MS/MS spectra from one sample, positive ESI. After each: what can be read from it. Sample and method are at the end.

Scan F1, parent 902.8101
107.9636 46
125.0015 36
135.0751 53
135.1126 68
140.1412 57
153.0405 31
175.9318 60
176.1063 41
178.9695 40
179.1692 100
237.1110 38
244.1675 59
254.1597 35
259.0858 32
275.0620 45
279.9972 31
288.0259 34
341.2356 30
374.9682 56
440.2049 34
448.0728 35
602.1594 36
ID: Best ion formula, uncertain: C57H108NO6+. Much of the strong signal is not assigned to this ion. RT = 16.6 min Energy setting: 70.

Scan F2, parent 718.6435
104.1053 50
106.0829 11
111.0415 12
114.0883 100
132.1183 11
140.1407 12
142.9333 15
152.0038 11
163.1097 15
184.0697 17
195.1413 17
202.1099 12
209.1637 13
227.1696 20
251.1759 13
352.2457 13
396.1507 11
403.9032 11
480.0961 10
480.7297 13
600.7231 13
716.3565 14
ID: Fragments with one fitting formula: 140.1407 C9H18N+, 104.1053 C5H14NO+. Often a marker: 104.1053 (choline); isomers are possible. No formula scored well. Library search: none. RT = 16.6 min Energy setting: 55.

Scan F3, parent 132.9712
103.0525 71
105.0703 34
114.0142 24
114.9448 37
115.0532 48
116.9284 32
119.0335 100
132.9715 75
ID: No formula scored well. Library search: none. RT = 18.0 min Energy setting: 8.

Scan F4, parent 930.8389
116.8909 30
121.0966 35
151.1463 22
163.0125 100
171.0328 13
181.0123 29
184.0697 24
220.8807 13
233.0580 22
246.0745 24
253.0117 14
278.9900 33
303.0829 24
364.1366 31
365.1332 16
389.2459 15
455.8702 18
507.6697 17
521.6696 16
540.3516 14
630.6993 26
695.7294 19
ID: Best ion formula, uncertain: C59H112NO6+. RT = 16.5 min Energy setting: 72.

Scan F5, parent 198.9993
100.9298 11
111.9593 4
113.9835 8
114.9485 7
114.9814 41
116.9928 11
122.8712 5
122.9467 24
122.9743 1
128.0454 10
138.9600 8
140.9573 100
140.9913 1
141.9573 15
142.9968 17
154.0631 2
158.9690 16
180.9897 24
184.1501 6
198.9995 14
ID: Reads as inorganic or metal-containing ion. RT = 18.1 min Energy setting: 13.

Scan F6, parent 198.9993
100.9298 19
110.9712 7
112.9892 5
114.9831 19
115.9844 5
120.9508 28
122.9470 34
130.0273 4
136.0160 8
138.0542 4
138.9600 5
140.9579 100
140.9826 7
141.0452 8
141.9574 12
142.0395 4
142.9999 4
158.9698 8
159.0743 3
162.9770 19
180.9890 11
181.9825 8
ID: Reads as inorganic or metal-containing ion. RT = 17.6 min Energy setting: 13.

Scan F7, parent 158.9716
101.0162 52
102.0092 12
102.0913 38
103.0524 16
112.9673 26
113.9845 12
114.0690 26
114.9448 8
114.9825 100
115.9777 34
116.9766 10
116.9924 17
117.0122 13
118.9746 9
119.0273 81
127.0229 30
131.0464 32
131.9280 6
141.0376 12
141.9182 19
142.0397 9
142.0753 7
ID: Losses from the precursor: CO2 to 114.9825, CH2O2 to 112.9673. No formula scored well. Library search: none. RT = 17.4 min Energy setting: 10.

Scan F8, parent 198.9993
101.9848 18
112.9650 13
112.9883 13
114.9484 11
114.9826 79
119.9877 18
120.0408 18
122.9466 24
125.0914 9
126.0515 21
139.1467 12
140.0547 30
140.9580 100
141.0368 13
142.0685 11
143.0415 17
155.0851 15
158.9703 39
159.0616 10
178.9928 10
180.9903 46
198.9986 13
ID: Best ion formula, uncertain: C4H8O7P+. This scan alone may not settle the call. RT = 19.4 min Energy setting: 13.

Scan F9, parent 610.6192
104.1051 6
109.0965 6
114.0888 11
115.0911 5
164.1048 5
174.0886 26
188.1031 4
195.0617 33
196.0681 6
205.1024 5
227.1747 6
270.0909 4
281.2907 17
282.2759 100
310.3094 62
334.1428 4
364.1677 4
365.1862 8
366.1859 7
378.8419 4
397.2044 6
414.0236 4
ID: Best ion formula, uncertain: C38H80N3O2+. Another ion of the same compound would help confirm this. RT = 16.7 min Energy setting: 46.

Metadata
Organism: Homo sapiens
Acquired on: Agilent 6550 QTOF
Sample metadata: material: follicular fluid; method: RPLC positive mode; fertility status: Control; sample source: Follicular fluid
Dataset: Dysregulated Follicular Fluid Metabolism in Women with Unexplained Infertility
